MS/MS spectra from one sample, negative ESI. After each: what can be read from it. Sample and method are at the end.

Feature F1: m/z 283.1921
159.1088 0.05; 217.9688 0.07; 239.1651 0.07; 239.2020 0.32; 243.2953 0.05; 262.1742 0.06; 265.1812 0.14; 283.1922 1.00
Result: Likely formula C16H28O4 ([M-H]-, ion C16H27O4-). Estimated probability 0.80. The spectrum may be mixed. RT = 10.2 min CE 28.
Peaks: 239.1651 C14H23O3- (loss of C2H4O); 239.2020 C15H27O2- (loss of CO2); 265.1812 C16H25O3- (loss of H2O); 283.1922 precursor

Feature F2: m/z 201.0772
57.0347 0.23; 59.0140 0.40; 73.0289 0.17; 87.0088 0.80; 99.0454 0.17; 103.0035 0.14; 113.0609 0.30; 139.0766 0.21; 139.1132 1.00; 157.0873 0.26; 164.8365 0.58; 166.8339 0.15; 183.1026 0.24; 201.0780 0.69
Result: Tentative composition C9H13O5-. The call may need more than this one scan. Estimated probability 0.71. The spectrum may be mixed. RT = 10.2 min CE 28.
Peaks: 57.0347 C3H5O-; 59.0140 C2H3O2-; 73.0289 C3H5O2-; 87.0088 C3H3O3-; 99.0454 C5H7O2-; 103.0035 C3H3O4- (loss of C6H10O); 113.0609 C6H9O2- (loss of C3H4O3); 139.0766 C8H11O2- (loss of CH2O3); 157.0873 C8H13O3- (loss of CO2); 201.0780 precursor

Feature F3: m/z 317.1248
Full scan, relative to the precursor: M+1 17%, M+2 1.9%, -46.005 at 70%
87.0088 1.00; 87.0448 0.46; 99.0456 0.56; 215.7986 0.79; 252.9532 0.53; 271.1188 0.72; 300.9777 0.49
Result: Tentative composition C14H21O8-. Estimated probability 0.86. RT = 10.2 min CE 28.
Peaks: 87.0088 C3H3O3-; 87.0448 C4H7O2-; 99.0456 C5H7O2-; 271.1188 C13H19O6- (loss of CH2O2)

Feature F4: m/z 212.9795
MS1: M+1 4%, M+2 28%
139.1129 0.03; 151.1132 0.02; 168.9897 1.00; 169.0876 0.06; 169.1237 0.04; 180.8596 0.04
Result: Tentatively PFBA, O=C(O)C(F)(F)C(F)(F)C(F)(F)F (C4HF7O2, [M-H]-). Likely class: Alkyl halides. Estimated probability 0.58. RT = 10.2 min CE 28.
Peaks: 168.9897 C3F7- (loss of CO2)
Structure candidates for C4HF7O2 [M-H]-, most likely first: PFBA, O=C(O)C(F)(F)C(F)(F)C(F)(F)F: 0.58; not listed: 0.42

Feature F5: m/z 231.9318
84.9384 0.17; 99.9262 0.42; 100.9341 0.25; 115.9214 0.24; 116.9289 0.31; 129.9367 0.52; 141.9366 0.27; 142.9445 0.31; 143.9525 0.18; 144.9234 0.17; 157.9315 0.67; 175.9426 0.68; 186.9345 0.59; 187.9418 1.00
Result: Reads as inorganic or metal-containing ion. Estimated probability 0.80. RT = 10.2 min CE 28.

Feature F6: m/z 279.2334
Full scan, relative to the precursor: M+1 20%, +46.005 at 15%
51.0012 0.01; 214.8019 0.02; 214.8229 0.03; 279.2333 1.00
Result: Tentative composition C18H31O2-. Possibly formed in the source. RT = 10.2 min CE 28.

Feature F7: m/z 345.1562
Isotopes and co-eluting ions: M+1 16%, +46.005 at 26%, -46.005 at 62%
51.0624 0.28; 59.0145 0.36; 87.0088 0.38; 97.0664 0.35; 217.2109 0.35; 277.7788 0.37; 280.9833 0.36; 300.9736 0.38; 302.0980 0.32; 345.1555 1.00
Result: Tentative composition C16H25O8-. RT = 10.3 min CE 28.

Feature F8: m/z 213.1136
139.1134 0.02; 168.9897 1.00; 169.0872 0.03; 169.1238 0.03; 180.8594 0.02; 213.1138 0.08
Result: Tentative composition C11H17O4-. This ion alone may not settle the call. Some main peaks are unassigned, so the spectrum may be mixed. The spectrum may be mixed. RT = 10.3 min CE 28.

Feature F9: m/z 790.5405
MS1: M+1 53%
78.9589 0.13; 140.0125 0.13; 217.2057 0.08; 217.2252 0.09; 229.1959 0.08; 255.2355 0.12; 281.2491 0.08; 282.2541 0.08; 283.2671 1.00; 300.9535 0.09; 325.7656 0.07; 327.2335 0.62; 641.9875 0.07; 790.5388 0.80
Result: Composition C45H77NO8P-; not identified further. RT = 10.3 min CE 28.

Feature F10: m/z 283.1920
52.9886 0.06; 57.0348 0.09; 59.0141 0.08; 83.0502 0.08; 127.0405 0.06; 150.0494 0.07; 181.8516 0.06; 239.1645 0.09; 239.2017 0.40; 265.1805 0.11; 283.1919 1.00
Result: Likely formula C16H28O4 ([M-H]-, ion C16H27O4-). Estimated probability 0.87. The spectrum may be mixed. RT = 10.3 min CE 28.
Peaks: 57.0348 C3H5O-; 59.0141 C2H3O2-; 83.0502 C5H7O-; 127.0405 C6H7O3-; 239.2017 C15H27O2- (loss of CO2); 265.1805 C16H25O3- (loss of H2O); 283.1919 precursor

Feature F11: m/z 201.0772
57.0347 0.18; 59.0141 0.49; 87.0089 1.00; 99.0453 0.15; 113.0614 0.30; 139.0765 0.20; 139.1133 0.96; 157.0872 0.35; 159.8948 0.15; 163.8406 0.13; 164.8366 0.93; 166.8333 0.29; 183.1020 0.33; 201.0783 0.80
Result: Tentative composition C9H13O5-. The call may need more than this one scan. The spectrum may be mixed. RT = 10.3 min CE 28.

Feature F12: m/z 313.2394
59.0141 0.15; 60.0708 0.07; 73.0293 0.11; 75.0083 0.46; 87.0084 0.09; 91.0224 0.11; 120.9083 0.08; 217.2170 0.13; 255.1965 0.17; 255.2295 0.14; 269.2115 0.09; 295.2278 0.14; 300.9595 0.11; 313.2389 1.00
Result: Tentative composition C18H33O4-. Estimated probability 0.57. The spectrum may be mixed. RT = 10.3 min CE 28.
Peaks: 59.0141 C2H3O2-; 73.0293 C3H5O2-; 75.0083 C2H3O3-; 87.0084 C3H3O3-; 217.2170 C13H29O2- (loss of C5H4O2); 255.1965 C15H27O3- (loss of C3H6O); 295.2278 C18H31O3- (loss of H2O); 313.2389 precursor

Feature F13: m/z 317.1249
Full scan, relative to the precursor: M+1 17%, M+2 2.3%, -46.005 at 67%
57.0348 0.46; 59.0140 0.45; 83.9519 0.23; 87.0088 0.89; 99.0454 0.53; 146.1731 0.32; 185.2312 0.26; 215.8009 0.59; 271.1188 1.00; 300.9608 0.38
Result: Tentative composition C14H21O8-. Estimated probability 0.85. RT = 10.3 min CE 28.
Peaks: 57.0348 C3H5O-; 59.0140 C2H3O2-; 87.0088 C3H3O3-; 99.0454 C5H7O2-; 271.1188 C13H19O6- (loss of CH2O2)

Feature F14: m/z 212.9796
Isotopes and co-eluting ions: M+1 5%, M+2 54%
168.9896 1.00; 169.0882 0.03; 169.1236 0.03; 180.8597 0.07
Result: Tentatively PFBA, O=C(O)C(F)(F)C(F)(F)C(F)(F)F (C4HF7O2, [M-H]-). Likely class: Alkyl halides. Estimated probability 0.58. RT = 10.4 min CE 28.
Peaks: 168.9896 C3F7- (loss of CO2)
Structure candidates for C4HF7O2 [M-H]-, most likely first: PFBA, O=C(O)C(F)(F)C(F)(F)C(F)(F)F: 0.58; not listed: 0.42

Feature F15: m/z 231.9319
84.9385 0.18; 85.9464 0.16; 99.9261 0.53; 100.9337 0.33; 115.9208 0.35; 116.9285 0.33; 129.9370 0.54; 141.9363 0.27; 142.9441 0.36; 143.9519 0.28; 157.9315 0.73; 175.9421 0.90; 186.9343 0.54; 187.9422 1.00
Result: Reads as inorganic or metal-containing ion. Estimated probability 0.80. RT = 10.4 min CE 28.

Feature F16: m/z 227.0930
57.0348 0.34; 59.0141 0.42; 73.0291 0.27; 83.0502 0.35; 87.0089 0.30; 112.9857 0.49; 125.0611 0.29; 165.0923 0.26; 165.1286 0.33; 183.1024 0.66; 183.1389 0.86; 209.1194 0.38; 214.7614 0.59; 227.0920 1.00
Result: Tentative composition C11H15O5-. The spectrum may be mixed. RT = 10.4 min CE 28.

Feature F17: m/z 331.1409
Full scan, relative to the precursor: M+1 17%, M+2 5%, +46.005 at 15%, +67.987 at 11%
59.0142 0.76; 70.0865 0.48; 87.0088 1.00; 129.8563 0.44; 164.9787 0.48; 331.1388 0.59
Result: Tentative composition C15H23O8-. Estimated probability 0.53. RT = 10.4 min CE 28.
Peaks: 59.0142 C2H3O2-; 87.0088 C3H3O3-; 331.1388 precursor

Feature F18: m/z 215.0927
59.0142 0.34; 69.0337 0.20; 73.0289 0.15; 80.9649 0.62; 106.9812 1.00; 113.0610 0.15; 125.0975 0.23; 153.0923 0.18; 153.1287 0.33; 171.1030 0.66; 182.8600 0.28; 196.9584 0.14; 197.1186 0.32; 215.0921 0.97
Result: Composition C10H15O5-; not identified further. The spectrum may be mixed. RT = 10.4 min CE 28.

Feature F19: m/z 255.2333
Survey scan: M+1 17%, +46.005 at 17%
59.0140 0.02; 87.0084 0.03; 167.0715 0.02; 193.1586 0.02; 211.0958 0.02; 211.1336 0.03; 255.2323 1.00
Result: Tentative composition C16H31O2-. RT = 10.4 min CE 28.

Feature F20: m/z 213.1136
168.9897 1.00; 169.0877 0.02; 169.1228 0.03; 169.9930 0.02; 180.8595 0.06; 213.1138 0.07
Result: Tentative composition C11H17O4-. Possibly formed in the source. Some main peaks are unassigned, so the spectrum may be mixed. The spectrum may be mixed. RT = 10.4 min CE 28.

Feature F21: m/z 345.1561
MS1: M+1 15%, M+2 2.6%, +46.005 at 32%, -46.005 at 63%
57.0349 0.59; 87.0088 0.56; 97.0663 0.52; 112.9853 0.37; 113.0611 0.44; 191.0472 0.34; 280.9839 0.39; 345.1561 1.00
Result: Tentative composition C16H25O8-. A better scan would help confirm this. Estimated probability 0.84. RT = 10.4 min CE 28.
Peaks: 57.0349 C3H5O-; 87.0088 C3H3O3-; 97.0663 C6H9O-; 113.0611 C6H9O2-; 345.1561 precursor

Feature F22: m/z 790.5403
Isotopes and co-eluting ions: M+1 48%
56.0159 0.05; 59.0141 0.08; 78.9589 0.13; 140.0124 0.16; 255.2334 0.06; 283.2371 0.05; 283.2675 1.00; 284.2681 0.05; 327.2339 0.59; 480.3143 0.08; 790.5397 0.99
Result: Composition C45H77NO8P-; not identified further. RT = 10.4 min CE 28.

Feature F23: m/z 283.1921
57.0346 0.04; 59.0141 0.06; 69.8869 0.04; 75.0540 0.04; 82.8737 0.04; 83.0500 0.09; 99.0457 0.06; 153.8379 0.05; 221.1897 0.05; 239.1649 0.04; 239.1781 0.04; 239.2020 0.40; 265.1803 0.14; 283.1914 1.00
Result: Likely formula C16H28O4 ([M-H]-, ion C16H27O4-). Estimated probability 0.88. The spectrum may be mixed. RT = 10.5 min CE 28.
Peaks: 57.0346 C3H5O-; 59.0141 C2H3O2-; 83.0500 C5H7O-; 99.0457 C5H7O2-; 239.1649 C14H23O3- (loss of C2H4O); 239.2020 C15H27O2- (loss of CO2); 265.1803 C16H25O3- (loss of H2O); 283.1914 precursor

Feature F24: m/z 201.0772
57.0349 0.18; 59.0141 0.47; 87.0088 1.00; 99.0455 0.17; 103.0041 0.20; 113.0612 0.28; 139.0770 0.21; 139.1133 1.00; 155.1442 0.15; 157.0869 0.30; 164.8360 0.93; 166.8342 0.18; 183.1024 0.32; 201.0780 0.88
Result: Tentative composition C9H13O5-. The call may need more than this one scan. Estimated probability 0.71. The spectrum may be mixed. RT = 10.5 min CE 28.
Peaks: 57.0349 C3H5O-; 59.0141 C2H3O2-; 87.0088 C3H3O3-; 99.0455 C5H7O2-; 103.0041 C3H3O4- (loss of C6H10O); 113.0612 C6H9O2- (loss of C3H4O3); 139.0770 C8H11O2- (loss of CH2O3); 157.0869 C8H13O3- (loss of CO2); 201.0780 precursor

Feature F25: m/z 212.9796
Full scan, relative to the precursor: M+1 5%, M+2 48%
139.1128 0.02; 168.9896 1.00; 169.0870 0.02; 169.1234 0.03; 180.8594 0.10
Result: Tentatively PFBA, O=C(O)C(F)(F)C(F)(F)C(F)(F)F (C4HF7O2, [M-H]-). Likely class: Alkyl halides. Estimated probability 0.58. RT = 10.5 min CE 28.
Peaks: 168.9896 C3F7- (loss of CO2)
Structure candidates for C4HF7O2 [M-H]-, most likely first: PFBA, O=C(O)C(F)(F)C(F)(F)C(F)(F)F: 0.58; not listed: 0.42

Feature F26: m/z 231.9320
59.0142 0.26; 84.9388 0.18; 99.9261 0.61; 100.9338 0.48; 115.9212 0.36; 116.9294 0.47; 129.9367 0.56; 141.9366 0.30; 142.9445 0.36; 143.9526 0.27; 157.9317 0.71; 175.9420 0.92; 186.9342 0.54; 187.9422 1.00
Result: Reads as inorganic or metal-containing ion. Estimated probability 0.80. RT = 10.5 min CE 28.

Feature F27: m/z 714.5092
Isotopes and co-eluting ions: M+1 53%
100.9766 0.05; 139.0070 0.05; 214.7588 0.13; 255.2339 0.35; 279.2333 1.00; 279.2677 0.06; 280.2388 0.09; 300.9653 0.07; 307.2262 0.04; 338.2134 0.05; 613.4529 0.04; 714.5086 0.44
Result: Probably PE 34:2, C39H74NO8P, as [M-H]-. A better scan would help confirm this. Estimated probability 0.88. RT = 10.5 min CE 28.
Peaks: 255.2339 C16H31O2-; 279.2333 C18H31O2-; 338.2134 C22H28NO2-; 714.5086 precursor

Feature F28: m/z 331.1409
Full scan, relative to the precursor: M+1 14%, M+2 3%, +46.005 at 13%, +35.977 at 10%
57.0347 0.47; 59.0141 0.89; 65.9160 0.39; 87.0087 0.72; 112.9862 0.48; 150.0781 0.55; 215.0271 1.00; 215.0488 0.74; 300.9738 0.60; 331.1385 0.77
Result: Tentative composition C15H23O8-. A better scan would help confirm this. RT = 10.5 min CE 28.

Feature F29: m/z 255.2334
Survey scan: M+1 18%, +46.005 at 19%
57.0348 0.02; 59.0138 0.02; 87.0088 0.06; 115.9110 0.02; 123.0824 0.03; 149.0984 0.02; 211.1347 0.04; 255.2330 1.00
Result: Composition C16H31O2-; not identified further. Possibly formed in the source. RT = 10.5 min CE 28.

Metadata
Sample origin: Mus musculus
Mass spectrometer: Thermo Q Exactive HF hybrid Orbitrap
Material: liver
Medium: standard chow diet
Dataset: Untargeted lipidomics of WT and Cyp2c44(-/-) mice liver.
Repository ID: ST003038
